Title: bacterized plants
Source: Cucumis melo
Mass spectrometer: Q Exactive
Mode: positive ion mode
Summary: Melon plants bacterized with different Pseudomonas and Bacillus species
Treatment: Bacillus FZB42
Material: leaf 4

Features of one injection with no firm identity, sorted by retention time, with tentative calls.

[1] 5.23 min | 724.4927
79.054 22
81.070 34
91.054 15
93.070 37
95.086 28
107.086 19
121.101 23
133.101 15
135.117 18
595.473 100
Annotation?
Ion formula probably C40H71NO8P+. (p = 0.86)

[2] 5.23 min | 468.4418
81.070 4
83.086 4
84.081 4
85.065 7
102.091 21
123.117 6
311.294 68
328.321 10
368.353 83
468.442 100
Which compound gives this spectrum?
[M+H]+ of C29H57NO3; probably CCCCCCCCCCCCCCCCCC(=O)OCCN1C(C)(C)CC(O)CC1(C)C or a near isomer. Class: Fatty Acyls. (p = 0.71).
Candidates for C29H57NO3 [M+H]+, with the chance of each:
CCCCCCCCCCCCCCCCCC(=O)OCCN1C(C)(C)CC(O)CC1(C)C: 71%
other: 29%

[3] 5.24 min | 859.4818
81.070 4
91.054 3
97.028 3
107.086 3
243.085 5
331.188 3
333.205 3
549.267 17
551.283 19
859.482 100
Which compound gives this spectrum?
Small ions: 107.086 C8H11+, 97.028 C5H5O2+, 91.054 C7H7+, 81.070 C6H9+.

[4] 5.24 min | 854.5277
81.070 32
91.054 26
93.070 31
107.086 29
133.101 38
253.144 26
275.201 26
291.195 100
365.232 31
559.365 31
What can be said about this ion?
Ion formula probably C45H76NO14+. This ion alone may not settle the call. (p = 0.63)

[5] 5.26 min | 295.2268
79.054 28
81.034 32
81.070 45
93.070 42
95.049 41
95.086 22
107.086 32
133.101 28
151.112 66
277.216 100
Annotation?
Precursor loses H2O to 277.216. Likely formula C18H30O3 ([M+H]+, ion C18H31O3+). Class: Fatty Acyls. (p = 0.98)

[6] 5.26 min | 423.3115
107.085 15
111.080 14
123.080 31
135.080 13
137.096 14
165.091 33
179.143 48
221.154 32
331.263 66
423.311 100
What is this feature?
Ion formula C25H43O5+; adduct and structure open. A better scan would help confirm this. (p = 0.94)

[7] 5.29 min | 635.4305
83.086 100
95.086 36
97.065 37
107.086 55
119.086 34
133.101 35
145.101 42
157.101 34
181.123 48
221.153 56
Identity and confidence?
Small ions: 145.101 C11H13+, 107.086 C8H11+, 97.065 C6H9O+, 95.086 C7H11+, 83.086 C6H11+. Formula candidates: C40H59O6+ (100% of fragment height). Top candidate: [M+H]+ of C40H58O6. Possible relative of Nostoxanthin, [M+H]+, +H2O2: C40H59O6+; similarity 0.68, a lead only.

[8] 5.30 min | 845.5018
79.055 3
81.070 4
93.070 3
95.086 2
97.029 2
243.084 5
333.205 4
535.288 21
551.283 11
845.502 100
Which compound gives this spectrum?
Ion formula probably C45H74NaO13+. A better scan would help confirm this. (p = 0.72)
